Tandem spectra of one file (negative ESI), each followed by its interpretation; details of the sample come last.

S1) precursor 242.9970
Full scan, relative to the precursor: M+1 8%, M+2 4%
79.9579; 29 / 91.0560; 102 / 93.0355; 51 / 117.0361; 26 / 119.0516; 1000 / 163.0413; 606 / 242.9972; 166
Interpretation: C9H7O6S-; most likely C9H8O6S as [M-H]-. No structure assigned. Elutes at 3.2 min. CE 53.

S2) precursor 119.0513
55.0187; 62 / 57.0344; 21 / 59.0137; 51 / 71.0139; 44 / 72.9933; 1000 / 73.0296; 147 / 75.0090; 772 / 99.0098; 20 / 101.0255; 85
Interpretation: Formula: undetermined. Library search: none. The spectrum may be mixed. Elutes at 3.3 min. CE 53.

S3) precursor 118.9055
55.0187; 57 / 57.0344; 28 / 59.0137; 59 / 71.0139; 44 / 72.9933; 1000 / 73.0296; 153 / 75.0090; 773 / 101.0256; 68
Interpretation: Formula: undetermined. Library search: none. The spectrum may be mixed. Elutes at 3.3 min. CE 53.

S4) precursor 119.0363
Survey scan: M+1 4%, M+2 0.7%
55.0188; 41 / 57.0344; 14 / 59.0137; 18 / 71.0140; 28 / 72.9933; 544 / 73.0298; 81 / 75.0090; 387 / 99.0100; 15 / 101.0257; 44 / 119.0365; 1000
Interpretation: Formula: undetermined. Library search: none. Elutes at 3.3 min. CE 53.

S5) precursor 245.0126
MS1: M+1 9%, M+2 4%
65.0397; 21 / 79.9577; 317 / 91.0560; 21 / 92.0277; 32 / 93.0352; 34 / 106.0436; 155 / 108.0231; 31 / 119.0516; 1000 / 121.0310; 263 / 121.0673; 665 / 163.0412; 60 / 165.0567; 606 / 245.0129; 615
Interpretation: Best ion formula, uncertain: C9H9O6S-. A better scan would help confirm this. Elutes at 3.3 min. CE 53.

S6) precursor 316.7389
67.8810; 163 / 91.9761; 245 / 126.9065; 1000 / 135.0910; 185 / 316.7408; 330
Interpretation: Reads as inorganic or metal-containing ion. Elutes at 3.3 min. CE 53.

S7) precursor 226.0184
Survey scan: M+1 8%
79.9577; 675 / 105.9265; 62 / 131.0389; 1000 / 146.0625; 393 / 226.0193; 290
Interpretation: Probably not a sample metabolite as such: calcium adduct ion, CaC11H8NO2-. Elutes at 3.3 min. CE 53.

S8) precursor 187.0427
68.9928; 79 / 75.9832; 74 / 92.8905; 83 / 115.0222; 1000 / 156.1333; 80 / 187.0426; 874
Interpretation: Tentative formulas, best first: C8H11O3S- 0.36. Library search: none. Elutes at 3.4 min. CE 53.

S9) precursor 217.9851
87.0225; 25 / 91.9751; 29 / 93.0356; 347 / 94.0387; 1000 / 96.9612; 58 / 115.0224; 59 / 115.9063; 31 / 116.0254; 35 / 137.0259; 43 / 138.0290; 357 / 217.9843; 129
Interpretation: Best ion formula, uncertain: C7H5O6S-. What was isolated is the M+1 isotope of that ion. Elutes at 3.4 min. CE 53.

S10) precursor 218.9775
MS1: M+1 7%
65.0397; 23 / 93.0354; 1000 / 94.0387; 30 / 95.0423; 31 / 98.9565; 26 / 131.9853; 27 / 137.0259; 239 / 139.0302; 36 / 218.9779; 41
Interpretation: Best ion formula, uncertain: C7H5O6S-. What was isolated is the M+2 isotope of that ion. Elutes at 3.4 min. CE 53.

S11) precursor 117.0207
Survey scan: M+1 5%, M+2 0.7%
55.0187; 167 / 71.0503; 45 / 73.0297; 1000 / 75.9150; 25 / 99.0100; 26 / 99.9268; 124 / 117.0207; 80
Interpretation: Formula: undetermined. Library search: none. Elutes at 3.4 min. CE 53.

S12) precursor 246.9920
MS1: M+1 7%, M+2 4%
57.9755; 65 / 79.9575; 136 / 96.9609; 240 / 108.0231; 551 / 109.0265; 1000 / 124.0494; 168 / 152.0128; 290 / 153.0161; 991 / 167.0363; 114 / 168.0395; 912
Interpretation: C8H7O7S-; most likely C8H8O7S as [M-H]-. No structure assigned. Much of the strong signal is not assigned to this ion. Elutes at 3.4 min. CE 53.

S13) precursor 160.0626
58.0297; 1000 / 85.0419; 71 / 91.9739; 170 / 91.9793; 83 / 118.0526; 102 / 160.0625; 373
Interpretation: Best ion formula, uncertain: C7H6N5-. Elutes at 3.4 min. CE 53.
Candidates for C7H7N5 [M-H]-, with the chance of each: 0.26 1-phenyl-2H-tetrazol-5-imine, N=c1nn[nH]n1-c1ccccc1; 0.74 none of these

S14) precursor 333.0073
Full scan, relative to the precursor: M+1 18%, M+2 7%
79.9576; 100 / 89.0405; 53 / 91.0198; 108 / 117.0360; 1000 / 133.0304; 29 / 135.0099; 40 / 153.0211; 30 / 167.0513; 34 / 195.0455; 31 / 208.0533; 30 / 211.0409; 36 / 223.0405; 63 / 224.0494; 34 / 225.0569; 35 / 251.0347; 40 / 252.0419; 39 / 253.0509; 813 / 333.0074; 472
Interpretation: C15H9O7S-; most likely C15H10O7S as [M-H]-. No structure assigned. Elutes at 3.4 min. CE 53.

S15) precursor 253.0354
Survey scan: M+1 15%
59.0137; 1000 C2H3O2- / 87.0094; 274 C3H3O3- / 91.9749; 352 / 97.1243; 242 / 103.0051; 282 / 117.0356; 367 C8H5O- / 119.8479; 228 / 121.0308; 441 C7H5O2-
Interpretation: Tentatively Benzoyl meso-tartaric acid, O=C(OC(C(=O)O)C(O)C(=O)O)c1ccccc1 (C11H10O7, [M-H]-). Likely class: Benzene and substituted derivatives. Elutes at 3.4 min. CE 53.
Candidates for C11H10O7 [M-H]-, with the chance of each: 0.61 Benzoyl meso-tartaric acid, O=C(OC(C(=O)O)C(O)C(=O)O)c1ccccc1; 0.08 4-benzoyloxy-2,3-dihydroxy-4-oxobutanoic acid, O=C(OC(=O)C(O)C(O)C(=O)O)c1ccccc1; 0.31 none of these

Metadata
Source: Rattus norvegicus
Acquired on: Thermo Q Exactive Orbitrap
Preparation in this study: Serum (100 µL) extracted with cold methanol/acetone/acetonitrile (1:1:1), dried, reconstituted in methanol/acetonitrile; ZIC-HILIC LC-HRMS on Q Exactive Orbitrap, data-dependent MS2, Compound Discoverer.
Time: 3 weeks treatment
Treatment: fluoxetine
Dose: 15 mg/kg/day
Material: serum
Health: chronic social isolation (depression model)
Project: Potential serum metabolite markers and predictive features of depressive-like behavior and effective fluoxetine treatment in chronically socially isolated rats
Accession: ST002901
